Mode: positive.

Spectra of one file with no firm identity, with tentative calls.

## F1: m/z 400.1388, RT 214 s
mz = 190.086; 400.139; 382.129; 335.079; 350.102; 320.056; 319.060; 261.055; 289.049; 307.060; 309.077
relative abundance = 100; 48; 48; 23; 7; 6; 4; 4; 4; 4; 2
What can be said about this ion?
Neutral losses: H2O to 382.129. Tentative formulas, best first: C13H26N3O9S+ 0.20.

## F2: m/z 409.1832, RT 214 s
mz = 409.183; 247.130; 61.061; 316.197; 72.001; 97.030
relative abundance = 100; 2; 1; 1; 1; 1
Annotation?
Tentative composition C19H30NaO8+.

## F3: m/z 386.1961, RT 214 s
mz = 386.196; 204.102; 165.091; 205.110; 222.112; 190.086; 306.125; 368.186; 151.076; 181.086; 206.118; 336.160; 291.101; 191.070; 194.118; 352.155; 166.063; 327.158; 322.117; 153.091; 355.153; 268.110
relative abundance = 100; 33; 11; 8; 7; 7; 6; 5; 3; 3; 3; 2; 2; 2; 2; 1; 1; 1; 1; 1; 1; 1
label = C22H28NO5+ (precursor); C12H14NO2+ (C10H14O3 lost); C10H13O2+; C12H15NO2+•; C12H16NO3+ (C10H12O2 lost); C11H12NO2+ (C11H16O3 lost); C20H18O3+•; C22H26NO4+ (H2O lost); C9H11O2+; C10H13O3+; C12H16NO2+ (C10H12O3 lost); C21H22NO3+ (CH6O2 lost); C19H15O3+ (C3H13NO2 lost); C11H11O3+ (C11H17NO2 lost); C11H16NO2+ (C11H12O3 lost); C21H22NO4+ (CH6O lost); -; -; -; -; -; -
Identity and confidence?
[M+H]+ of C22H27NO5; best candidate, uncertain: Muramine, COc1cc2c(cc1OC)C(=O)Cc1ccc(OC)c(OC)c1CN(C)CC2. (p = 0.64).
Possible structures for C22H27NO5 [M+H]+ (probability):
- Muramine, COc1cc2c(cc1OC)C(=O)Cc1ccc(OC)c(OC)c1CN(C)CC2, p=64%
- COc1cc2c(cc1OC)C1C(c3ccc(OC)c(OC)c3CN1C)C(O)C2, p=5%
- COc1cc2c(cc1OC)CN(C)CCc1cc(OC)c(OC)cc1C(=O)C2, p=4%
- other, p=27%

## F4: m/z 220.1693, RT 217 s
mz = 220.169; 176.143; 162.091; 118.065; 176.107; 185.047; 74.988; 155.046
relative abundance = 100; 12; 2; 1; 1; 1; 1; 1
label = C14H22NO+ (precursor); C12H18N+ (C2H4O lost); C10H12NO+ (C4H10 lost); C8H8N+ (C6H14O lost); C11H14NO+ (C3H8 lost); -; -; -
What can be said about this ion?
Likely formula C14H21NO ([M+H]+, ion C14H22NO+). (p = 0.79)

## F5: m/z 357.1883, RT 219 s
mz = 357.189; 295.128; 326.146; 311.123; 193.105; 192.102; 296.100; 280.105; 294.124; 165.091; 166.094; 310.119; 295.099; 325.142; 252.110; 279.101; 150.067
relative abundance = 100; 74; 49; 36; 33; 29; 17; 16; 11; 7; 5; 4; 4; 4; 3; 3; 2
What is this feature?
Ion formula C21H26NO4+; adduct and structure open. The selected precursor is its M+1 isotope peak.

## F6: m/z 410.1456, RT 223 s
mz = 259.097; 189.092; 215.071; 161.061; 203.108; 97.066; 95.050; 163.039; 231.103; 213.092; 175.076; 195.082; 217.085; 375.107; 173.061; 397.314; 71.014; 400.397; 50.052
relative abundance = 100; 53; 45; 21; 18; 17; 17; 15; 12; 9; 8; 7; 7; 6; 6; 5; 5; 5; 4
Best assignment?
Low-mass fragments fit 97.066 C6H9O+, 95.050 C6H7O+.

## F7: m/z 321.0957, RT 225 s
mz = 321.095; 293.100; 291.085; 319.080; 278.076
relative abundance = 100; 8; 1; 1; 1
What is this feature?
Tentative composition C19H14NO4+. The selected precursor is its M+1 isotope peak.

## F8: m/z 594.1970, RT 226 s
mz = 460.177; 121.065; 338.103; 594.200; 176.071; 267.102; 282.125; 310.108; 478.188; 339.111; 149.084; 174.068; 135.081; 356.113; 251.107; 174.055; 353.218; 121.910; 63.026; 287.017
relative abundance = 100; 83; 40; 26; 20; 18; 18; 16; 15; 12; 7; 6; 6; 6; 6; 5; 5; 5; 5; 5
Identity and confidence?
Tentative formulas, best first: C31H32NO11+ 0.71. Under C31H32NO11+: assigned ions: 478.188 C27H28NO7+, 460.177 C27H26NO6+, 356.113 C19H18NO6+, 338.103 C19H16NO5+, 310.108 C18H16NO4+, 267.102 C17H15O3+, 251.107 C17H15O2+, 176.071 C10H10NO2+, 174.055 C10H8NO2+, 135.081 C9H11O+, 121.065 C8H9O+.
